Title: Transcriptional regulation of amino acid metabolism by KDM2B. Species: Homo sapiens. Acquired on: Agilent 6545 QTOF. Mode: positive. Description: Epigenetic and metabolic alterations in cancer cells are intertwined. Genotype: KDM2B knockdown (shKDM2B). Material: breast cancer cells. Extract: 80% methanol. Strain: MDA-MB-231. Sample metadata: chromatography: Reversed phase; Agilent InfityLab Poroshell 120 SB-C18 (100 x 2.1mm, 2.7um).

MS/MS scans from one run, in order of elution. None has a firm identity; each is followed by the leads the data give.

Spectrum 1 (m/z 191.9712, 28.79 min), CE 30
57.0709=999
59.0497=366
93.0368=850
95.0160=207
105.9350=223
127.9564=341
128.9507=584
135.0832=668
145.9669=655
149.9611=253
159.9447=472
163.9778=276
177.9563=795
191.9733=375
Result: Likely inorganic or metal-containing ion. (p = 0.80)

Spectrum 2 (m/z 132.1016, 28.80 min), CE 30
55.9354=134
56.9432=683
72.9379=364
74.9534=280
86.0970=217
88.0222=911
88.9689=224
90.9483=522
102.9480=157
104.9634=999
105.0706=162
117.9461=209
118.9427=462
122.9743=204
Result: The ion is C6H14NO2+. Some main peaks are unassigned, so the spectrum may be mixed.

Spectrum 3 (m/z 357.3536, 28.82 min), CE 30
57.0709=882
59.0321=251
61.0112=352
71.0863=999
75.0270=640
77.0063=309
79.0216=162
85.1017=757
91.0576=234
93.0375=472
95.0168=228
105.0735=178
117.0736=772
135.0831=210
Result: Low-mass fragments fit 85.1017 C6H13+, 71.0863 C5H11+. No confident formula. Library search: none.

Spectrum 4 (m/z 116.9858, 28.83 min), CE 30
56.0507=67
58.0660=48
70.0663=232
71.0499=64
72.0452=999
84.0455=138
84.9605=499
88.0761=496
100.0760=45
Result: Precursor loses CH4O to 84.9605. No confident formula. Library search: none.

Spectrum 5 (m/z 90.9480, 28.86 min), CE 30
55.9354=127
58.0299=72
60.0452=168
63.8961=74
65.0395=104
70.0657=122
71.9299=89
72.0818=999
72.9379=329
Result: Precursor loses H2O to 72.9379. No confident formula. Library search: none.

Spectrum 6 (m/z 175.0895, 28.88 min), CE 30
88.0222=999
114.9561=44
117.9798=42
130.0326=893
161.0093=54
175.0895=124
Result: Likely formula C7H14N2OS ([M+H]+, ion C7H15N2OS+). (p = 0.89).
Candidates for C7H14N2OS [M+H]+, with the chance of each: 36% N,N-dimethylmorpholine-4-carbothioamide, CN(C)C(=S)N1CCOCC1; 64% not listed
Assigned peaks: 88.0222 C3H6NS+ loss of C4H9NO; 130.0326 C5H8NOS+ loss of C2H7N; 175.0895 precursor

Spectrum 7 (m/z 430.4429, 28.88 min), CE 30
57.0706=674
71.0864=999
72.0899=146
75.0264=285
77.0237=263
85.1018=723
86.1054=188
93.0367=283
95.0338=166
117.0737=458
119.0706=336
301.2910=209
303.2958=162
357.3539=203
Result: Low-mass fragments fit 119.0706 C5H11O3+, 85.1018 C6H13+, 77.0237 C2H5O3+, 57.0706 C4H9+. No confident formula. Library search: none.

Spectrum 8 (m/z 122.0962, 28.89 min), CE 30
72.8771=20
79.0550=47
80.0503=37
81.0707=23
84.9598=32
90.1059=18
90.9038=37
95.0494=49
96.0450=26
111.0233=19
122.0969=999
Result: Tentative composition C8H12N+.

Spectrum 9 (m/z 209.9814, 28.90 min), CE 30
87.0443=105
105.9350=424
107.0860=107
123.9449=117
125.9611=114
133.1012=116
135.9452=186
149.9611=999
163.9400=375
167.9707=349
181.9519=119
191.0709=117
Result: Likely inorganic or metal-containing ion. (p = 0.80)

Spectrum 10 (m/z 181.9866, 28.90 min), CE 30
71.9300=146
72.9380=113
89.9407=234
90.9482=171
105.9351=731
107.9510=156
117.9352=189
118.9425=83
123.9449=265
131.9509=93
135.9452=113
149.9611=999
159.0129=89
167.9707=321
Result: Likely inorganic or metal-containing ion. (p = 0.80)

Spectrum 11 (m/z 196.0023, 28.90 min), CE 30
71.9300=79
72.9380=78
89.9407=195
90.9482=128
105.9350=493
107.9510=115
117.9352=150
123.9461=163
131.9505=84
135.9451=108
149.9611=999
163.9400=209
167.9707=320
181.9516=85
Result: Likely inorganic or metal-containing ion. (p = 0.80)

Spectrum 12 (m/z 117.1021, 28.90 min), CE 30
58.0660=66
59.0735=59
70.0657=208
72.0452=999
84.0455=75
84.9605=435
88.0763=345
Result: Likely formula C5H12N2O ([M+H]+, ion C5H13N2O+). (p = 0.90) The spectrum may be mixed.
Candidates for C5H12N2O [M+H]+, with the chance of each: 56% Tetramethylurea, CN(C)C(=O)N(C)C; 44% not listed
Assigned peaks: 58.0660 C3H8N+ loss of C2H5NO; 70.0657 C4H8N+ loss of CH5NO; 72.0452 C3H6NO+ loss of C2H7N; 88.0763 C4H10NO+ loss of CH3N

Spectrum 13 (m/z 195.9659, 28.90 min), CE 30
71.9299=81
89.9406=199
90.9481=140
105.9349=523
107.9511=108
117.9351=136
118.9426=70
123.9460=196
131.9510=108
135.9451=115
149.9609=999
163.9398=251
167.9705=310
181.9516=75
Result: Likely inorganic or metal-containing ion. (p = 0.80)

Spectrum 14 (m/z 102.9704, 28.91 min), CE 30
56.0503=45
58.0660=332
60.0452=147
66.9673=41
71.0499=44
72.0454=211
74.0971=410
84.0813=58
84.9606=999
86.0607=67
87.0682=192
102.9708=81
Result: Precursor loses H2O to 84.9606. No confident formula. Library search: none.

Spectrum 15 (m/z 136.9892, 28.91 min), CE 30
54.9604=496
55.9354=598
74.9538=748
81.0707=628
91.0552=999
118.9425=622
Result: Likely inorganic or metal-containing ion. (p = 0.80)
